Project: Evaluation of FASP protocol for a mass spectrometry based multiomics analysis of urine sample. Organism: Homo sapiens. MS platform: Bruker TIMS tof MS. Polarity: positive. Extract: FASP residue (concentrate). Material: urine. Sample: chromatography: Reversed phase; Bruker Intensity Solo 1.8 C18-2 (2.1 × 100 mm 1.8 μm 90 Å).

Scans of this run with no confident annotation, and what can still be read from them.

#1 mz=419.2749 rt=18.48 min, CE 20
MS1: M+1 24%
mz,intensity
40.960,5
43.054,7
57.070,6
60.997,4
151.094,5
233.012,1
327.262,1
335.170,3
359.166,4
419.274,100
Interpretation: Low-mass fragments fit 57.070 C4H9+, 43.054 C3H7+. No formula scored well. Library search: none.

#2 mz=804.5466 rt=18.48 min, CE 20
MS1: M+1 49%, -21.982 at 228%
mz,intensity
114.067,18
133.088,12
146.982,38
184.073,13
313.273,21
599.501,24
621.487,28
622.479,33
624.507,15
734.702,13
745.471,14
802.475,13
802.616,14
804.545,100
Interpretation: Best ion formula, uncertain: C44H80NNaO8P+. Estimated probability 0.64.
Peak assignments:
  804.545 precursor
  621.487 C41H65O4+
  599.501 C39H67O4+
  313.273 C19H37O3+
  146.982 C2H5NaO4P+

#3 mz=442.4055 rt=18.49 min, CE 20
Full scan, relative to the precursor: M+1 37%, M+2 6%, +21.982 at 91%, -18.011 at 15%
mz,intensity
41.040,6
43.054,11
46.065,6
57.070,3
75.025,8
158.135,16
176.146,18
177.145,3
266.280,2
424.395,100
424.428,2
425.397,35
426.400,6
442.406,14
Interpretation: Neutral losses: H2O to 424.395. Low-mass fragments fit 46.065 C2H8N+, 43.054 C3H7+. No formula scored well. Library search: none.

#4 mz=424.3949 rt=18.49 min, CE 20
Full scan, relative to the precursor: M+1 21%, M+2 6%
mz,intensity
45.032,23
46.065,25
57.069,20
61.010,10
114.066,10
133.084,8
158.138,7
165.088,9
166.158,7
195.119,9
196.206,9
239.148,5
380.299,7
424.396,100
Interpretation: Low-mass fragments fit 166.158 C11H20N+, 46.065 C2H8N+. No formula scored well. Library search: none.

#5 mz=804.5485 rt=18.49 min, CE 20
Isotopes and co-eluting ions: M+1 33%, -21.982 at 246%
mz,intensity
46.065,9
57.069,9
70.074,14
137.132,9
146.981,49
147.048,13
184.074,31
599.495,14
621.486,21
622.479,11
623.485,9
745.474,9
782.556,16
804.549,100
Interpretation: Best ion formula, uncertain: C44H80NNaO8P+. Estimated probability 0.52.
Peak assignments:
  804.549 precursor
  745.474 C41H71NaO8P+ loss of C3H9N
  621.486 C41H65O4+
  146.981 C2H5NaO4P+
  137.132 C10H17+
  57.069 C4H9+
  46.065 C2H8N+

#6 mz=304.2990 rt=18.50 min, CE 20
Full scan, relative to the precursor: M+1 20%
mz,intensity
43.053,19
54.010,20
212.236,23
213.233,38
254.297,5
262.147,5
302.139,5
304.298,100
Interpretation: Best ion formula, uncertain: C21H38N+.

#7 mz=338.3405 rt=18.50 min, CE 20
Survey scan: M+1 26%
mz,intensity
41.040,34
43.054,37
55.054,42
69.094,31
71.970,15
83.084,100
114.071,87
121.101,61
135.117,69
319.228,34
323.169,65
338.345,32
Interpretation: Best ion formula, uncertain: C22H44NO+. This scan alone may not settle the call. Much of the strong signal is not assigned to this ion.

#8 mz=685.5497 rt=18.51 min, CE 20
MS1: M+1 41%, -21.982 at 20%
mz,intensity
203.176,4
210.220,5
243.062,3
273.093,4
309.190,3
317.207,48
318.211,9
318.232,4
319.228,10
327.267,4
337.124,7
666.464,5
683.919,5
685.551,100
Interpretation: Probably CE 18:3;O, C45H74O3, as [M+Na]+. This scan alone may not settle the call. Estimated probability 0.74.
Peak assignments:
  685.551 precursor
  327.267 C23H35O+
  317.207 C18H30NaO3+

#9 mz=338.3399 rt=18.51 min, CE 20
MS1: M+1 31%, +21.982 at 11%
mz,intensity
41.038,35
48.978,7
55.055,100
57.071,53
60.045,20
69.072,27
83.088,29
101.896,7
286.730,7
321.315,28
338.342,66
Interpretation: Best ion formula, uncertain: C22H44NO+. This scan alone may not settle the call.

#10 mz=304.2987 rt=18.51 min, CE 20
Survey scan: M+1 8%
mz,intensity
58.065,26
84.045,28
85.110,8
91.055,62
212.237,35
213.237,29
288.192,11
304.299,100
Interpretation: Likely Benzododecinium, CCCCCCCCCCCC[N+](C)(C)Cc1ccccc1 or a close isomer (C21H38N, [M]+). This scan alone may not settle the call. Estimated probability 0.78.
Ranked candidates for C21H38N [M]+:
  0.78 Benzododecinium, CCCCCCCCCCCC[N+](C)(C)Cc1ccccc1
  0.22 other
Peak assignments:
  304.299 precursor
  212.237 C14H30N+ loss of C7H8
  91.055 C7H7+
  58.065 C3H8N+

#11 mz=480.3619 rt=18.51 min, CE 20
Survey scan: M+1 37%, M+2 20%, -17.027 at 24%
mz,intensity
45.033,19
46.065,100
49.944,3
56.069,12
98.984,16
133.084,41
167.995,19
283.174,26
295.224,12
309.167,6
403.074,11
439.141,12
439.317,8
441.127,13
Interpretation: Low-mass fragments fit 46.065 C2H8N+, 45.033 C2H5O+. No formula scored well. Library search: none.

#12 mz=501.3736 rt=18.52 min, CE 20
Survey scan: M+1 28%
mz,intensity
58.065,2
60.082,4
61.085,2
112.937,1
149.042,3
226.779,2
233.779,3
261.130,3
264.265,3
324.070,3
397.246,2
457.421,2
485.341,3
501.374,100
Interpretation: Best ion formula, uncertain: C26H54NaO7+. Another ion of the same compound would help confirm this.

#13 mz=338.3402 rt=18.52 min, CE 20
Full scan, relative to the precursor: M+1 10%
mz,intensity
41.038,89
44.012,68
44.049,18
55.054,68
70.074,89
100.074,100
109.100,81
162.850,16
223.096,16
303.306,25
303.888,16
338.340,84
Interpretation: Best ion formula, uncertain: C22H44NO+. This scan alone may not settle the call. Estimated probability 0.74.
Peak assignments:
  338.340 precursor
  109.100 C8H13+
  55.054 C4H7+
  44.049 C2H6N+
  44.012 CH2NO+
  41.038 C3H5+

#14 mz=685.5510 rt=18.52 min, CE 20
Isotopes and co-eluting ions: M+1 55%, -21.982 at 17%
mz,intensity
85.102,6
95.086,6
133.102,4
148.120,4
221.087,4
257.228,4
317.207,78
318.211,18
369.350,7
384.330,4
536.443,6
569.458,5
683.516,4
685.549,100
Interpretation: Probably CE 18:3;O, C45H74O3, as [M+Na]+. This scan alone may not settle the call. Estimated probability 0.74.
Peak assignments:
  685.549 precursor
  369.350 C27H45+
  317.207 C18H30NaO3+
  95.086 C7H11+
  85.102 C6H13+

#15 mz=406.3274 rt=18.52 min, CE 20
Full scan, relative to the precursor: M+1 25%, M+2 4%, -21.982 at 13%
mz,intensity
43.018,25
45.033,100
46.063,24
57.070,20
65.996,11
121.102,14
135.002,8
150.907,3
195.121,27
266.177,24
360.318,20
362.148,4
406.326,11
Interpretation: Best ion formula, uncertain: C23H45NNaO3+. Another ion of the same compound would help confirm this. Estimated probability 0.84.
Peak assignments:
  406.326 precursor
  65.996 C3NO+
  57.070 C4H9+
  45.033 C2H5O+
  43.018 C2H3O+

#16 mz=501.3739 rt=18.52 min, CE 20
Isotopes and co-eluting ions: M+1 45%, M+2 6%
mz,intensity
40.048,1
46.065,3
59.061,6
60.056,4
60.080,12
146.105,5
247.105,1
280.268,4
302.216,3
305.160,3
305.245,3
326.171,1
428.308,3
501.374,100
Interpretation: Best ion formula, uncertain: C26H54NaO7+. Another ion of the same compound would help confirm this.

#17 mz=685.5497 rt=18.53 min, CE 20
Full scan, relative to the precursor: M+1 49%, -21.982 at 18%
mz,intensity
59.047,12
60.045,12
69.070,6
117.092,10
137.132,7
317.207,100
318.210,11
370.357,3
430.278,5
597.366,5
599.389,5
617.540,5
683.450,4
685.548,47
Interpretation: Probably CE 18:3;O, C45H74O3, as [M+Na]+. This scan alone may not settle the call. Estimated probability 0.74.
Peak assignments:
  685.548 precursor
  317.207 C18H30NaO3+
  137.132 C10H17+
  69.070 C5H9+

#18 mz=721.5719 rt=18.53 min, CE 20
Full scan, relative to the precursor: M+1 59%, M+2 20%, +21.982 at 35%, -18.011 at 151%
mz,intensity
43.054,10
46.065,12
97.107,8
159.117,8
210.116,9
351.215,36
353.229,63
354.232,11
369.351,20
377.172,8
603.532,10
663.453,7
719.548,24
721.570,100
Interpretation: Best ion formula, uncertain: C47H77O5+.

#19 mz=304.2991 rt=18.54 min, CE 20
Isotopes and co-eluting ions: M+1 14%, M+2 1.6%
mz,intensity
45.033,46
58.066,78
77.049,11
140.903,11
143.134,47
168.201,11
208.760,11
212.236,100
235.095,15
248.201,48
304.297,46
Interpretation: Tentatively Benzododecinium, CCCCCCCCCCCC[N+](C)(C)Cc1ccccc1 or a related isomer (C21H38N, [M]+).

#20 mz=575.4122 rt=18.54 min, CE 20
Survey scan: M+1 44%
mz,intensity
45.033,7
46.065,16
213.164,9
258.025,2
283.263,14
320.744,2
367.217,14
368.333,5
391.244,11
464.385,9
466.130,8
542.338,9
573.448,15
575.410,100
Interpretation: Low-mass fragments fit 46.065 C2H8N+, 45.033 C2H5O+. No formula scored well. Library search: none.

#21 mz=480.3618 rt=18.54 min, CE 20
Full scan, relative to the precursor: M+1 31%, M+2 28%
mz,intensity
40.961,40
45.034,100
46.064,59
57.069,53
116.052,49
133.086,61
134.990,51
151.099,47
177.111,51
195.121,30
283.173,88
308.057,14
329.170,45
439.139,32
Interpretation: Low-mass fragments fit 133.086 C6H13O3+, 45.034 C2H5O+. No formula scored well. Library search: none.

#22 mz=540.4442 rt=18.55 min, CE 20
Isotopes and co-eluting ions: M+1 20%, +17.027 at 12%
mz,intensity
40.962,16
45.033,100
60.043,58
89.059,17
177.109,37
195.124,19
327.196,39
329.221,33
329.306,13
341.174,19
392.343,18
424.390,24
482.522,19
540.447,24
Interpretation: Best ion formula, uncertain: C28H62NO8+. This scan alone may not settle the call. Much of the strong signal is not assigned to this ion.

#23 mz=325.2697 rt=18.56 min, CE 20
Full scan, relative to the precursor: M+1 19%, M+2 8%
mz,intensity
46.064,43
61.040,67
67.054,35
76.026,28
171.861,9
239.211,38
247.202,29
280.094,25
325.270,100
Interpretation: Low-mass fragments fit 67.054 C5H7+, 46.064 C2H8N+. No formula scored well. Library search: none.

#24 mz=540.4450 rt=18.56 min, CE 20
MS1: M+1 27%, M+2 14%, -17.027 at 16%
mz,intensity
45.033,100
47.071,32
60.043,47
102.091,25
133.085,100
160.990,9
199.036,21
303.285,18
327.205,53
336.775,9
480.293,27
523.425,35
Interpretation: Best ion formula, uncertain: C28H62NO8+.

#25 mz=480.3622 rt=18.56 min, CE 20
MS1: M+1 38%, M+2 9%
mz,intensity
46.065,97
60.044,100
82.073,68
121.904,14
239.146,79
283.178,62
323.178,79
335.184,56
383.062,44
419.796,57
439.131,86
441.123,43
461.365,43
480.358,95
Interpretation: Low-mass fragments fit 60.044 C2H6NO+, 46.065 C2H8N+. No formula scored well. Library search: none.

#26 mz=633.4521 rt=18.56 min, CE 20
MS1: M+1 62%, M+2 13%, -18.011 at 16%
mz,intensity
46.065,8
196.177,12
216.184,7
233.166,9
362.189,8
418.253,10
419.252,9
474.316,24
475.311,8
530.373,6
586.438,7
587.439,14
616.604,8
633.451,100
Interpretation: Low-mass fragments fit 46.065 C2H8N+. No formula scored well. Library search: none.

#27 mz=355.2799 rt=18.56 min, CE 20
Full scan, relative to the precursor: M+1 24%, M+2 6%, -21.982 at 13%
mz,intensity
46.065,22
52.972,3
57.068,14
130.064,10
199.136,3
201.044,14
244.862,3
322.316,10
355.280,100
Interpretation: Low-mass fragments fit 130.064 C9H8N+, 46.065 C2H8N+. No formula scored well. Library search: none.

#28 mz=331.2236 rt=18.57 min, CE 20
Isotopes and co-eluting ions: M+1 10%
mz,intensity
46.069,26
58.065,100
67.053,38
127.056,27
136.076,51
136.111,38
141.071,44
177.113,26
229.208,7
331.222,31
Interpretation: Low-mass fragments fit 136.111 C9H14N+, 58.065 C3H8N+. No formula scored well. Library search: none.

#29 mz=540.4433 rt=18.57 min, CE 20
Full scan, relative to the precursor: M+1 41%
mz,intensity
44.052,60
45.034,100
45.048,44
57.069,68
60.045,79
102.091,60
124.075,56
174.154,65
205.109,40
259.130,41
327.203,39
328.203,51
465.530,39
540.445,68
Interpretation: Best ion formula, uncertain: C28H62NO8+. This scan alone may not settle the call.
